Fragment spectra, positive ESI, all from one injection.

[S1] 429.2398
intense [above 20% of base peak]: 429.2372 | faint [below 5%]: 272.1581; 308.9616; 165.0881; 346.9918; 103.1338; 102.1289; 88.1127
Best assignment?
Low-mass fragments fit 102.1289 C6H16N+, 88.1127 C5H14N+. No confident formula. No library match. Elutes at 12.6 min.

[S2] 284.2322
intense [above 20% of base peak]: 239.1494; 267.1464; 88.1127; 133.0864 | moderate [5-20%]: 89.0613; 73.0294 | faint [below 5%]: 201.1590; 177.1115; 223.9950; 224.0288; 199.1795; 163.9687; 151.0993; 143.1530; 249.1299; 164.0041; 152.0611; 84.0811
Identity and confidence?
Low-mass fragments fit 88.1127 C5H14N+, 73.0294 C3H5O2+. No confident formula. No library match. Elutes at 13.2 min.

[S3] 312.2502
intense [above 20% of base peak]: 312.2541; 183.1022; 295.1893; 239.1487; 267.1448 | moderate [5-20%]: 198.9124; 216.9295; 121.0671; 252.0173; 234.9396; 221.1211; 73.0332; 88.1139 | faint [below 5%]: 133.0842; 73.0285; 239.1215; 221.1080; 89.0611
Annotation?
Best ion formula, uncertain: C18H34NO3+. Elutes at 13.2 min.

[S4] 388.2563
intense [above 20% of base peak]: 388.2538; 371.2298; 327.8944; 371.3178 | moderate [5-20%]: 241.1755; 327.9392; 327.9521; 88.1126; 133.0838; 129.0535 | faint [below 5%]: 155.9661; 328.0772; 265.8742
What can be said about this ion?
Tentatively Octaethylene glycol, OCCOCCOCCOCCOCCOCCOCCOCCO (C16H34O9, [M+NH4]+). Elutes at 13.7 min.

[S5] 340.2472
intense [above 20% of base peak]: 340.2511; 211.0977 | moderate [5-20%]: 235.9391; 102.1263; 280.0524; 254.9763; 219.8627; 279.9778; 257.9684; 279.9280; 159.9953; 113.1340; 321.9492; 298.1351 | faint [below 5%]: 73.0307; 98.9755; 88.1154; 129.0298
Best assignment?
Best ion formula, uncertain: C19H34NO4+. Elutes at 13.8 min.

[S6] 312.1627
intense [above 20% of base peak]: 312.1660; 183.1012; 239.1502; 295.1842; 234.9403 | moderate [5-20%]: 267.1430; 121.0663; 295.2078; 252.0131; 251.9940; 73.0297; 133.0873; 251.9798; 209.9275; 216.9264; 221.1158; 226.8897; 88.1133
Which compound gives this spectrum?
Neutral losses: CH3NO to 267.1430. Low-mass fragments fit 133.0873 C6H13O3+, 88.1133 C5H14N+. Often a marker: 133.0873 (polyethylene glycol unit); isomers are possible. No confident formula. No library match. Elutes at 14.0 min.

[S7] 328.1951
intense [above 20% of base peak]: 328.1978 [precursor]; 311.1725 [C13H27O8+ loss of NH3]; 283.1752 [C12H27O7+ loss of CH3NO]; 98.9845; 174.9920 | moderate [5-20%]: 252.0038; 133.0839; 88.1133; 73.0294 [C3H5O2+]; 89.0610 [C4H9O2+]; 177.1120 [C8H17O4+]; 223.9482; 216.0274 | faint [below 5%]: 102.1282; 205.1058; 311.2173; 153.0670
Identity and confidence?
Tentatively O=COCCOCCOCCOCCOCCOCCO or a related isomer (C13H26O8, [M+NH4]+). Elutes at 14.4 min.
Ranked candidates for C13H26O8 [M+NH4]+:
- O=COCCOCCOCCOCCOCCOCCO, p=0.40
- other, p=0.60

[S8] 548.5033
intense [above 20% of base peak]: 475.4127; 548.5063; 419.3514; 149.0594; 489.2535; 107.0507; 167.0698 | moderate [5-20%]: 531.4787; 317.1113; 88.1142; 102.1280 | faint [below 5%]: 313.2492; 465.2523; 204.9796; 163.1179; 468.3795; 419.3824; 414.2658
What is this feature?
Neutral losses: NH3 to 531.4787. Low-mass fragments fit 102.1280 C6H16N+. No confident formula. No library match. Elutes at 14.9 min.

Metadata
Study design: Study of how chronic exercise training and an acute exercise session affect metabolic risk factors and adipose tissue in overweight adults. Adipose tissue was sampled before and one hour after a 1 h exercise session. Pooled plasma, lipid standards and experiment pools serve as controls.
Run type: pooled QC
Method: QTOF positive mode
Dataset: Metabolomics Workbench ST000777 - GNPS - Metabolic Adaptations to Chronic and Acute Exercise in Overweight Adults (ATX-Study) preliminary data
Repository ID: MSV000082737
